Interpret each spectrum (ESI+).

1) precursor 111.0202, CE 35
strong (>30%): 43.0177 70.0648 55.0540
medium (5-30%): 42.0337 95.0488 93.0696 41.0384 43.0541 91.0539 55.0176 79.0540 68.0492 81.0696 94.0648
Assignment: By mass alone: 55.0176 C3H3O+, 43.0541 C3H7+, 43.0177 C2H3O+. Observed at 15.8 min.

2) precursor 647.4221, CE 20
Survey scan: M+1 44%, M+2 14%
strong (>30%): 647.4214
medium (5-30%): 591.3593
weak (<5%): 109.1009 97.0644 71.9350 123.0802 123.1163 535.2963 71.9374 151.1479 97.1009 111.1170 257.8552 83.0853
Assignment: Mass differences fit C4H8 to 591.3593. By mass alone: 151.1479 C11H19+, 123.1163 C9H15+, 123.0802 C8H11O+, 111.1170 C8H15+, 109.1009 C8H13+, 97.1009 C7H13+, 97.0644 C6H9O+, 83.0853 C6H11+. Observed at 15.9 min.

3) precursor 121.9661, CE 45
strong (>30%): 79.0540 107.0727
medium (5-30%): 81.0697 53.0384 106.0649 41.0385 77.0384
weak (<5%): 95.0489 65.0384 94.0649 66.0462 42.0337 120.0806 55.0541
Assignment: Not annotated. The spectrum may be mixed. Observed at 15.9 min.

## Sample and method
Organism or sample type: Homo sapiens
Mass spectrometer: Thermo Orbitrap Fusion Lumos Tribrid
This injection: material: CAR-T cells; treatment: rapamycin (mTOR inhibitor); method: reversed-phase positive mode; health: leukemia, short-term responder to CD19 CAR T therapy; outcome: Short term responders
Data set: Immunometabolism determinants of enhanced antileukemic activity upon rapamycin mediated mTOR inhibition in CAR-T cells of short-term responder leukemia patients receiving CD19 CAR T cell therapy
